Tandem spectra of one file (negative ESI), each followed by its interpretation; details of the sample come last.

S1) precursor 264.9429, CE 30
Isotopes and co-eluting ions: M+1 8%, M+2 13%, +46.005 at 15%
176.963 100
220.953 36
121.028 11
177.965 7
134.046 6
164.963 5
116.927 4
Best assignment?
Likely inorganic or metal-containing ion. Estimated probability 0.80. It comes off at 8.8 min.

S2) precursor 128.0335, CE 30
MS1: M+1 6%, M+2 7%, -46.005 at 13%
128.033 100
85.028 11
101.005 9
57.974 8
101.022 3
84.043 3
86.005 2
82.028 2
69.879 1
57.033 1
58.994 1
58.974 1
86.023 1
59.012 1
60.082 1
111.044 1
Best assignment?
Mass differences fit HCN to 101.022, HNCO to 85.028, CO2 to 84.043, CH2O2 to 82.028. No confident formula. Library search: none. It comes off at 8.8 min.

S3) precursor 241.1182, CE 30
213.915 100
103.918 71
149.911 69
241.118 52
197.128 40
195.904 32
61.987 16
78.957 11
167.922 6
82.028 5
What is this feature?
Composition C11H17N2O4-; not identified further. This scan alone may not settle the call. Some main peaks are unassigned, so the spectrum may be mixed. The spectrum may be mixed. It comes off at 8.7 min.

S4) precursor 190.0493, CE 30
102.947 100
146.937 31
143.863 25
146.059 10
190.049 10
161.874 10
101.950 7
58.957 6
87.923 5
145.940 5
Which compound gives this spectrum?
Composition C10H8NO3-; not identified further. Some main peaks are unassigned, so the spectrum may be mixed. The spectrum may be mixed. It comes off at 8.7 min.

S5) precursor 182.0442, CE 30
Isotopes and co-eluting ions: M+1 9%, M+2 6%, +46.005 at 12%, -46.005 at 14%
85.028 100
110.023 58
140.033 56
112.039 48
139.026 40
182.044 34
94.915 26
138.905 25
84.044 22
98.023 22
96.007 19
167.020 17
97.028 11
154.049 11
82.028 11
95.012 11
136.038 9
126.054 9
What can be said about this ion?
Mass differences fit CO to 154.049, C2H2O to 140.033. No confident formula. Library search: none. It comes off at 8.8 min.

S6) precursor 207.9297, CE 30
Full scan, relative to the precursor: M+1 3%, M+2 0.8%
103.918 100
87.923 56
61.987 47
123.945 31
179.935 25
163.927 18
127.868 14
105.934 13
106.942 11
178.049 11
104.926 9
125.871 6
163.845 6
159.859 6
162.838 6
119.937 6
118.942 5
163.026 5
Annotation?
Likely inorganic or metal-containing ion. Estimated probability 0.80. It comes off at 8.7 min.

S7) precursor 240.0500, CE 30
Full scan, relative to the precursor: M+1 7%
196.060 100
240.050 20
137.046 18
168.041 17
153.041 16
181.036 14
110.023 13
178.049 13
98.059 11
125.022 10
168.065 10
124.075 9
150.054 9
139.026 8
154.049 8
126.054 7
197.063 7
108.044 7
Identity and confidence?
Mass differences fit CO2 to 196.060. Ranked ion formulas (unconfirmed): C10H10NO6-, score 0.89. If right, neutral C10H11NO6, [M-H]-. Under C10H10NO6-: peaks explained: 196.060 C9H10NO4-, 178.049 C9H8NO3-, 168.065 C8H10NO3-, 154.049 C7H8NO3-, 150.054 C8H8NO2-, 126.054 C6H8NO2-. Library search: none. It comes off at 8.8 min.

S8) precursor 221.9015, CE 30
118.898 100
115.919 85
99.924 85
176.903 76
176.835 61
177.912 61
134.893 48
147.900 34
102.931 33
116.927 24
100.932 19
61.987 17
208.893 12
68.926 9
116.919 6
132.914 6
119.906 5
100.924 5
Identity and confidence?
Likely inorganic or metal-containing ion. Estimated probability 0.80. It comes off at 8.7 min.

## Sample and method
Sample origin: Homo sapiens
Run details: treatment: nicotinamide 10 mM for 6 h, then pyruvate deprivation; material: colorectal cancer cells; strain: RKO; time: 72 h pyruvate deprivation; method: negative mode, HSS T3 reversed phase; genotype: SIRT3 knockdown (shSIRT3)
Project: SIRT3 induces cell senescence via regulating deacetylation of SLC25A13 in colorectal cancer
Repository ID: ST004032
